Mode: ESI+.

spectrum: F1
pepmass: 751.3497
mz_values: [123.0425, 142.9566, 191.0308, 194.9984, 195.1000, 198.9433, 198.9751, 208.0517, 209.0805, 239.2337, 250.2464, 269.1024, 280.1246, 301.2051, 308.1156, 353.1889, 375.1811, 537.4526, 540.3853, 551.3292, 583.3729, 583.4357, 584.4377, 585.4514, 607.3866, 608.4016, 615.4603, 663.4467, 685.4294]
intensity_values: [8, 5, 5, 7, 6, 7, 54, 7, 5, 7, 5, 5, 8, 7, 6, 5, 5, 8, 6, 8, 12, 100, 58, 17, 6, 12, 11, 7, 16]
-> No formula scored well. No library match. Observed at 622 s.

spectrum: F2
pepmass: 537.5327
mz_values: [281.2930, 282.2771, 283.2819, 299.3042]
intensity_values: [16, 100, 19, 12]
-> The ion is C34H69N2O2+. This scan alone may not settle the call. Observed at 627 s.

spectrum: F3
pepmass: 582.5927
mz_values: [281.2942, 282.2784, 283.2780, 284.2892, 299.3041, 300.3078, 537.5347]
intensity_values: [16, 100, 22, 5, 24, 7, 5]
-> [M+NH4]+ of C36H72N2O2; a weak lead is N-[2-(hexadecanoylamino)ethyl]octadecanamide, CCCCCCCCCCCCCCCCCC(=O)NCCNC(=O)CCCCCCCCCCCCCCC or something close to it. (p = 0.69). Observed at 628 s.
Possible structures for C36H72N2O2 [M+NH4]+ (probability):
  N-[2-(hexadecanoylamino)ethyl]octadecanamide, CCCCCCCCCCCCCCCCCC(=O)NCCNC(=O)CCCCCCCCCCCCCCC: 69%
  other: 31%
Assigned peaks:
  281.2942 = C18H37N2+
  282.2784 = C18H36NO+
  299.3041 = C18H39N2O+
  537.5347 = C34H69N2O2+ loss of C2H7N

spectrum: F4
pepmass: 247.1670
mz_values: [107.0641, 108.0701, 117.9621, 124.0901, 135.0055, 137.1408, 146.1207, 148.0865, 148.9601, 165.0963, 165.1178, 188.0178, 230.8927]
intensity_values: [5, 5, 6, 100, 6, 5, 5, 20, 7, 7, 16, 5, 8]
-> Tentative composition C12H19N6+. This scan alone may not settle the call. Much of the strong signal is not assigned to this ion. Observed at 632 s.

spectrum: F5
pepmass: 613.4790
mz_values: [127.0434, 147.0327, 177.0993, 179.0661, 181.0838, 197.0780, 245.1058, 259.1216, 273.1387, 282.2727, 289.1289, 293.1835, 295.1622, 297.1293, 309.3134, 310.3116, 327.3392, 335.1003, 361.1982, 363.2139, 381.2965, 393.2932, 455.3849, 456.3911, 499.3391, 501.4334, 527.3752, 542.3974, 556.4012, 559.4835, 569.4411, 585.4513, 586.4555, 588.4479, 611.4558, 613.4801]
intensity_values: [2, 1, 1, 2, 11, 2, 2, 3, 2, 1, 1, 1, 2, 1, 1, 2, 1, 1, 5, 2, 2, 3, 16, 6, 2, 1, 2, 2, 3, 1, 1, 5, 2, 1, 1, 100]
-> Mass differences fit C2H4 to 585.4513. Ranked ion formulas (unconfirmed): C34H65N2O7+, score 0.10. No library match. Observed at 633 s.

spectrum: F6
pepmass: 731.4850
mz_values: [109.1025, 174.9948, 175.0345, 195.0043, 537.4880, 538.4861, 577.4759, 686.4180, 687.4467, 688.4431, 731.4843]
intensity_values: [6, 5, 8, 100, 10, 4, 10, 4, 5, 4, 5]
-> Tentative composition C37H73NaO10P+. (p = 0.58). Observed at 638 s.
Assigned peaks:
  109.1025 = C8H13+
  731.4843 = C37H73NaO10P+ (precursor)

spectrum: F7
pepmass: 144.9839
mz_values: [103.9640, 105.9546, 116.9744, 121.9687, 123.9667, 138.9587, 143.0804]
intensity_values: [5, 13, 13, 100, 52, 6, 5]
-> Tentative composition C5H2N2NaS+. This scan alone may not settle the call. Much of the strong signal is not assigned to this ion. Observed at 663 s.

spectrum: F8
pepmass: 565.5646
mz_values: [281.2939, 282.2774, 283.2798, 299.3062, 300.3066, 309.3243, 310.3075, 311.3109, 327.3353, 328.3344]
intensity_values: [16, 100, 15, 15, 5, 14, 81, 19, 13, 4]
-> Likely N-[2-(hexadecanoylamino)ethyl]octadecanamide, CCCCCCCCCCCCCCCCCC(=O)NCCNC(=O)CCCCCCCCCCCCCCC or a close isomer (C36H72N2O2, [M+H]+). Class: Fatty Acyls. This scan alone may not settle the call. (p = 0.74). Observed at 690 s.
Possible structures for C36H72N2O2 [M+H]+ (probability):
  N-[2-(hexadecanoylamino)ethyl]octadecanamide, CCCCCCCCCCCCCCCCCC(=O)NCCNC(=O)CCCCCCCCCCCCCCC: 74%
  other: 26%
Assigned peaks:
  281.2939 = C18H37N2+
  282.2774 = C18H36NO+
  299.3062 = C18H39N2O+
  327.3353 = C20H43N2O+

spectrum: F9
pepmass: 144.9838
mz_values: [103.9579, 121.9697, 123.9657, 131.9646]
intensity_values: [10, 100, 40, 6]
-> Tentative composition C5H2N2NaS+. The call may need more than this one scan. Much of the strong signal is not assigned to this ion. Observed at 730 s.

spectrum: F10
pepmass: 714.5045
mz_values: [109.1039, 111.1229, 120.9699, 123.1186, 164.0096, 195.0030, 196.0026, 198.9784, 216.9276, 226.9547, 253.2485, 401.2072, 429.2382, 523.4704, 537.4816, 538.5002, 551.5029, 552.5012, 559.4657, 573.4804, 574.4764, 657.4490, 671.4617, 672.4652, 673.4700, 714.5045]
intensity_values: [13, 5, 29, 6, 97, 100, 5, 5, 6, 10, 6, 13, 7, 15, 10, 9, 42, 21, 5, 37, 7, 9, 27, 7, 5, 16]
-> Ion C37H74NNaO8P+, likely [M+Na]+ of C37H74NO8P; structure open. Class: Glycerophospholipids. (p = 0.89). Observed at 731 s.
Assigned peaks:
  120.9699 = C2H2O4P+
  123.1186 = C9H15+
  164.0096 = C2H8NNaO4P+
  195.0030 = C3H9NaO6P+
  401.2072 = C18H35NaO6P+
  429.2382 = C20H39NaO6P+
  657.4490 = C34H67NaO8P+ loss of C3H7N
  671.4617 = C35H69NaO8P+ loss of C2H5N
  714.5045 = C37H74NNaO8P+ (precursor)

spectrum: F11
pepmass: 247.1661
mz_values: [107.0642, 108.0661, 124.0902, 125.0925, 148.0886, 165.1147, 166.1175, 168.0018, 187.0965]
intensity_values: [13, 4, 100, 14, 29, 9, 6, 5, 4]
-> The ion is C12H19N6+. This scan alone may not settle the call. Much of the strong signal is not assigned to this ion. Observed at 732 s.

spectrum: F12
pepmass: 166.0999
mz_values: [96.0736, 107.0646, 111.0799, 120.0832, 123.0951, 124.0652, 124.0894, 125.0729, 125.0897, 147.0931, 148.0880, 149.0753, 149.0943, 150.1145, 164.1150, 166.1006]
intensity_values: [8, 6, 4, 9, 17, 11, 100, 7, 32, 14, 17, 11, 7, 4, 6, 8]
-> Mass differences fit C2H2O to 124.0894, HNCO to 123.0951. No formula scored well. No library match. Observed at 732 s.

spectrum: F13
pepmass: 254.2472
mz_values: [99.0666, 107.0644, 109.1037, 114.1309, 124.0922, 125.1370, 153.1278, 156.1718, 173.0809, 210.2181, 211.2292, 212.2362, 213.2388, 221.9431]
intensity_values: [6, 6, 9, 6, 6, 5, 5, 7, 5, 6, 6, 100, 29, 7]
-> Tentative composition C16H32NO+. This scan alone may not settle the call. (p = 0.80). Observed at 735 s.
Assigned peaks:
  153.1278 = C10H17O+
  212.2362 = C14H30N+ loss of C2H2O

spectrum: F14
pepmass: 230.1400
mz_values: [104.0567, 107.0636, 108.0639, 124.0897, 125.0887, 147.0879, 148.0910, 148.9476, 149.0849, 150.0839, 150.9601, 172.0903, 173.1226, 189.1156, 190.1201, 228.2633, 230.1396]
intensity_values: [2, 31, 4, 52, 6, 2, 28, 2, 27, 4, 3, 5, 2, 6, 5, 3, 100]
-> The ion is C12H16N5+. This scan alone may not settle the call. Much of the strong signal is not assigned to this ion. Observed at 737 s.

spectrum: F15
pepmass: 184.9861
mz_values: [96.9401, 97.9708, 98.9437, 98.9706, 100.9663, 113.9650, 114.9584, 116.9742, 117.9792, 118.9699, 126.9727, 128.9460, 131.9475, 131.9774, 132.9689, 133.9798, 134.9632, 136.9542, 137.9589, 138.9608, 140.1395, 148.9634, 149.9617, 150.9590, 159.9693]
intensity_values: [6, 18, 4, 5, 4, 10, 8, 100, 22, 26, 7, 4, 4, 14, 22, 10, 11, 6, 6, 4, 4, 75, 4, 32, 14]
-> Likely inorganic or metal-containing ion. (p = 0.80). Observed at 746 s.

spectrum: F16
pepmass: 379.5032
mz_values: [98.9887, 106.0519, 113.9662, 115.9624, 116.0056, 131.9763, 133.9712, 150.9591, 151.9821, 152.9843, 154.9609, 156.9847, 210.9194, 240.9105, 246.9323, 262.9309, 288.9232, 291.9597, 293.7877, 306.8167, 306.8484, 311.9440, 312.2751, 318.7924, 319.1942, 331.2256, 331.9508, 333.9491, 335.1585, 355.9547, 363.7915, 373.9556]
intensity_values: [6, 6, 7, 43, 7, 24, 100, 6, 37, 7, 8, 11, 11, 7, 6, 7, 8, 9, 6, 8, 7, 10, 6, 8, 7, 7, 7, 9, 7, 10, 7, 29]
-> Likely inorganic or metal-containing ion. This scan alone may not settle the call. (p = 0.78). Observed at 760 s.

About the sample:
Species: Bacillus subtilis
Mass spectrometer: maXis
Strain: EA-CB0015
Genotype: morphotype T
Dataset: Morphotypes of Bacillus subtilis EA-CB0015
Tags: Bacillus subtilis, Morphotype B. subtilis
